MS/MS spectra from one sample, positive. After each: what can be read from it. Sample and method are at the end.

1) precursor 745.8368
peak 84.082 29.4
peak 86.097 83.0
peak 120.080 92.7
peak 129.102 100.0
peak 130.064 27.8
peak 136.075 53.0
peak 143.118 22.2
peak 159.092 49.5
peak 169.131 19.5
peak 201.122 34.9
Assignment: Small ions: 159.092 C10H11N2+, 143.118 C7H15N2O+, 136.075 C8H10NO+, 129.102 C6H13N2O+. No confident formula. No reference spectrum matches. Retention 5.0 min.

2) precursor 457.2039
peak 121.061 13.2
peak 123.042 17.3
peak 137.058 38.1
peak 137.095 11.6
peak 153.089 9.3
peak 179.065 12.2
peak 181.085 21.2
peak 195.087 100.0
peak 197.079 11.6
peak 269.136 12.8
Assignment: No confident formula. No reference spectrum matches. Retention 5.6 min.

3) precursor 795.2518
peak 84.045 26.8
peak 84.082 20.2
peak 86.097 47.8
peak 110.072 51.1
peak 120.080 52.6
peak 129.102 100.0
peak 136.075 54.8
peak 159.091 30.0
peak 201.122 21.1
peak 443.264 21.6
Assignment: Small ions: 129.102 C6H13N2O+, 120.080 C8H10N+, 110.072 C5H8N3+. No confident formula. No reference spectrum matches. Retention 4.7 min.

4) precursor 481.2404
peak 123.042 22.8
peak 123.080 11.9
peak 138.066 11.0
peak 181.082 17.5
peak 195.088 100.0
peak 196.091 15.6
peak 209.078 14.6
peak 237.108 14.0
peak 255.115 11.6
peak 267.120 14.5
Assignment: Small ions: 138.066 C6H8N3O+, 123.080 C8H11O+. No confident formula. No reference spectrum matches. Retention 7.2 min.

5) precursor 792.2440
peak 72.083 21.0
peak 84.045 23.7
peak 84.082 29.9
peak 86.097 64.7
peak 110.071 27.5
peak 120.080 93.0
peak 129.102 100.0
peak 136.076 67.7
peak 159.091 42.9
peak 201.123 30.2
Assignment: Small ions: 159.091 C10H11N2+, 136.076 C8H10NO+, 129.102 C6H13N2O+, 120.080 C8H10N+, 110.071 C5H8N3+. No confident formula. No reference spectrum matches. Retention 5.0 min.

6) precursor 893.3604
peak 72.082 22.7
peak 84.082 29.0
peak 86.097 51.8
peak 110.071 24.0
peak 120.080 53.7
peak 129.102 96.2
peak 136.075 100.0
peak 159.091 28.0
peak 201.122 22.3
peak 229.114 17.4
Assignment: Small ions: 136.075 C8H10NO+, 120.080 C8H10N+, 110.071 C5H8N3+. No confident formula. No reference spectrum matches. Retention 4.8 min.

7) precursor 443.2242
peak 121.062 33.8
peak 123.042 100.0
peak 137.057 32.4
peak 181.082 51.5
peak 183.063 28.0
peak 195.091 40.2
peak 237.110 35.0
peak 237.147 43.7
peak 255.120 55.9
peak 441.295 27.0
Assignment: No confident formula. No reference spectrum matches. Retention 9.6 min.

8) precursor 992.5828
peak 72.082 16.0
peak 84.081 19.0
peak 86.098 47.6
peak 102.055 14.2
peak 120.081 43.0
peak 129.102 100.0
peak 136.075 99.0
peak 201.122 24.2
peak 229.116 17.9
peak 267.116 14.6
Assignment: Small ions: 136.075 C8H10NO+, 129.102 C6H13N2O+, 120.081 C8H10N+, 102.055 C4H8NO2+, 84.081 C5H10N+. No confident formula. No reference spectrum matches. Retention 4.8 min.

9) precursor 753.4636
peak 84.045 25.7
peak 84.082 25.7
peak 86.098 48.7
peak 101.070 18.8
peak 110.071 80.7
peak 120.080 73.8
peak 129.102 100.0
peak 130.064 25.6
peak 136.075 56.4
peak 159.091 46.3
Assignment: Small ions: 159.091 C10H11N2+, 129.102 C6H13N2O+, 120.080 C8H10N+, 110.071 C5H8N3+. No confident formula. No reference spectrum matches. Retention 4.8 min.

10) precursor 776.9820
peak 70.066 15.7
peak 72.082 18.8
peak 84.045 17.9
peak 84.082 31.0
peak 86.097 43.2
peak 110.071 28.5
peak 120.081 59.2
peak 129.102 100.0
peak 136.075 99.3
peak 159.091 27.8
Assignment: Small ions: 136.075 C8H10NO+, 129.102 C6H13N2O+, 120.081 C8H10N+, 110.071 C5H8N3+. No confident formula. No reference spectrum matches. Retention 4.8 min.

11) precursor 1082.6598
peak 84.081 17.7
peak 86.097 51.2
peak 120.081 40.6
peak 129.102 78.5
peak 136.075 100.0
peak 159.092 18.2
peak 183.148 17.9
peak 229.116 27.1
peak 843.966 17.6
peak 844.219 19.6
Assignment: Small ions: 136.075 C8H10NO+, 129.102 C6H13N2O+, 120.081 C8H10N+, 86.097 C5H12N+, 84.081 C5H10N+. No confident formula. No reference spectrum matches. Retention 4.8 min.

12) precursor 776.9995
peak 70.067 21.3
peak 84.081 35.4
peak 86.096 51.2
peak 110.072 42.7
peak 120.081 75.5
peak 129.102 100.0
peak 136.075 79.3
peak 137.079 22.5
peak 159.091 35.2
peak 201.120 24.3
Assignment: Small ions: 129.102 C6H13N2O+, 120.081 C8H10N+, 86.096 C5H12N+. No confident formula. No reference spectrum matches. Retention 4.8 min.

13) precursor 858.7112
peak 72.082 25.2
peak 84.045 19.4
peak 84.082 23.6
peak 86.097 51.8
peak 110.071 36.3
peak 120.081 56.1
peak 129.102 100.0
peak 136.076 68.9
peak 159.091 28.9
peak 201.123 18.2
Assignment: Small ions: 136.076 C8H10NO+, 129.102 C6H13N2O+, 120.081 C8H10N+, 110.071 C5H8N3+. No confident formula. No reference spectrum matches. Retention 4.7 min.

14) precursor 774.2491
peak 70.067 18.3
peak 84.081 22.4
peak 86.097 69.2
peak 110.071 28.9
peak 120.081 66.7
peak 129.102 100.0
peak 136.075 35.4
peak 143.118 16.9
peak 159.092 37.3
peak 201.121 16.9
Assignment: Small ions: 143.118 C7H15N2O+, 136.075 C8H10NO+, 129.102 C6H13N2O+, 120.081 C8H10N+, 110.071 C5H8N3+. No confident formula. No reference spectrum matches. Retention 5.0 min.

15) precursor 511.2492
peak 123.041 29.6
peak 137.059 16.0
peak 181.082 15.7
peak 193.083 13.0
peak 195.088 100.0
peak 197.080 10.9
peak 209.075 12.5
peak 237.110 10.2
peak 267.121 10.3
peak 323.148 9.6 = C17H23O6+
Assignment: Best ion formula, uncertain: C22H35N6O8+. The call may need more than this one scan. (p = 0.59). Retention 9.3 min.
Ranked candidates for C22H34N6O8 [M+H]+: CC(NC(=O)C1CCCN1C(=O)CNC(=O)C1CC(O)CN1C(=O)C1CCCN1C(=O)CN)C(=O)O: 0.39; other: 0.61

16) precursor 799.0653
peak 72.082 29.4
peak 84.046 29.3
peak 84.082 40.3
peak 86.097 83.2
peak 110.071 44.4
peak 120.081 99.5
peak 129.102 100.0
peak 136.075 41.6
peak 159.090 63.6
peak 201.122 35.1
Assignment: Small ions: 129.102 C6H13N2O+, 120.081 C8H10N+, 110.071 C5H8N3+, 86.097 C5H12N+. No confident formula. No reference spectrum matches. Retention 5.0 min.

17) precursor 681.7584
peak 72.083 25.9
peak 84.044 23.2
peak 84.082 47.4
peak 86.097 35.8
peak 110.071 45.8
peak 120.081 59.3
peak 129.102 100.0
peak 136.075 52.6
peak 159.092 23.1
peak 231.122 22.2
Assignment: Small ions: 159.092 C10H11N2+, 129.102 C6H13N2O+, 120.081 C8H10N+, 110.071 C5H8N3+, 84.044 C4H6NO+. No confident formula. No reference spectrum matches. Retention 4.7 min.

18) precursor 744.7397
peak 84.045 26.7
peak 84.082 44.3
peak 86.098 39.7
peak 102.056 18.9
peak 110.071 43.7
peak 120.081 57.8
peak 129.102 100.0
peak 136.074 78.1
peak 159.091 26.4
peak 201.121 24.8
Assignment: Small ions: 129.102 C6H13N2O+, 120.081 C8H10N+, 110.071 C5H8N3+. No confident formula. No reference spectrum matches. Retention 4.9 min.

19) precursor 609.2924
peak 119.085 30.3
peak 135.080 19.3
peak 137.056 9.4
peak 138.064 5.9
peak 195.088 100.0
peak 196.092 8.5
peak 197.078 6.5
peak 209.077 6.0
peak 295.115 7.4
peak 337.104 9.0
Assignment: Small ions: 135.080 C9H11O+, 119.085 C9H11+. No confident formula. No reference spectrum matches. Retention 5.8 min.

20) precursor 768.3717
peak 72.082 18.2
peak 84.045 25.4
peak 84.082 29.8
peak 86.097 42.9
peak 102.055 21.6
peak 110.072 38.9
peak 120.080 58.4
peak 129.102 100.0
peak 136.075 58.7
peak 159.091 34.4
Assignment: Small ions: 159.091 C10H11N2+, 136.075 C8H10NO+, 129.102 C6H13N2O+, 120.080 C8H10N+. No confident formula. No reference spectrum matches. Retention 4.8 min.

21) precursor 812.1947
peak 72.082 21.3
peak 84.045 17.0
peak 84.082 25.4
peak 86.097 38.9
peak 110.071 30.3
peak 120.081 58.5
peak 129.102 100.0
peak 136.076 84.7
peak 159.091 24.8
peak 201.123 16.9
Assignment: Small ions: 136.076 C8H10NO+, 129.102 C6H13N2O+, 120.081 C8H10N+, 110.071 C5H8N3+. No confident formula. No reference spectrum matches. Retention 4.8 min.

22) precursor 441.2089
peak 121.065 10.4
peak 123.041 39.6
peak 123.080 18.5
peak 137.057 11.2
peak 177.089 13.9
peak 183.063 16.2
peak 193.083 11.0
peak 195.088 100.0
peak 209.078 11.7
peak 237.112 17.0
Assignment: Small ions: 123.080 C8H11O+. No confident formula. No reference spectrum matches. Retention 6.7 min.

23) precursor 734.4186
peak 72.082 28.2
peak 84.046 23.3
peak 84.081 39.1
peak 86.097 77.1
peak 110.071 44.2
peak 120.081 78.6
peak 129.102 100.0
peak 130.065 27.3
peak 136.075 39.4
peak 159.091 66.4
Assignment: Small ions: 159.091 C10H11N2+, 136.075 C8H10NO+, 129.102 C6H13N2O+, 120.081 C8H10N+, 110.071 C5H8N3+. No confident formula. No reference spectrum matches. Retention 5.1 min.

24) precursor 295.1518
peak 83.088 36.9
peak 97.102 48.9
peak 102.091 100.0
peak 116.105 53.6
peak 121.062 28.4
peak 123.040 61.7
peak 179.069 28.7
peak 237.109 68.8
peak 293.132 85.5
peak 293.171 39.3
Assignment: No confident formula. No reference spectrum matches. Retention 8.7 min.

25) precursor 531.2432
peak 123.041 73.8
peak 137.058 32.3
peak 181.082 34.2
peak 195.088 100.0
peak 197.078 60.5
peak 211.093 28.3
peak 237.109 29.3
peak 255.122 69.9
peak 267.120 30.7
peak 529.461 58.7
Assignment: No confident formula. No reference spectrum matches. Retention 10.3 min.

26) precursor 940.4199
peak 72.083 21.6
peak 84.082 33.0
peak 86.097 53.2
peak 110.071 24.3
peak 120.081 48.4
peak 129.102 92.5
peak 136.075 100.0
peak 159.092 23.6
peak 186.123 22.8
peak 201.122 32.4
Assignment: Small ions: 159.092 C10H11N2+, 129.102 C6H13N2O+. No confident formula. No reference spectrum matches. Retention 4.9 min.

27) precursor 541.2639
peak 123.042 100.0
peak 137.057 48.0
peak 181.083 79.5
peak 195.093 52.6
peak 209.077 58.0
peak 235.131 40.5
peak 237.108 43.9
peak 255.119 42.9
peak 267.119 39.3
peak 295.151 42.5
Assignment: Best ion formula, uncertain: C27H41O11+. The call may need more than this one scan. Some main peaks are unassigned, so the spectrum may be mixed. Retention 11.3 min.

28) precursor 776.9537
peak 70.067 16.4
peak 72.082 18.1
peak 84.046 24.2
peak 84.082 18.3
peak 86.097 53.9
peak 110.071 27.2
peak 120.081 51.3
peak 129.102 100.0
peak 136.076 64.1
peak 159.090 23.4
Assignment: Small ions: 120.081 C8H10N+, 110.071 C5H8N3+. No confident formula. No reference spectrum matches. Retention 4.9 min.

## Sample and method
Acquired on: maXis
Run type: blank
Project: Rat Pelvic Floor Muscles Test Dataset Upload 2
MassIVE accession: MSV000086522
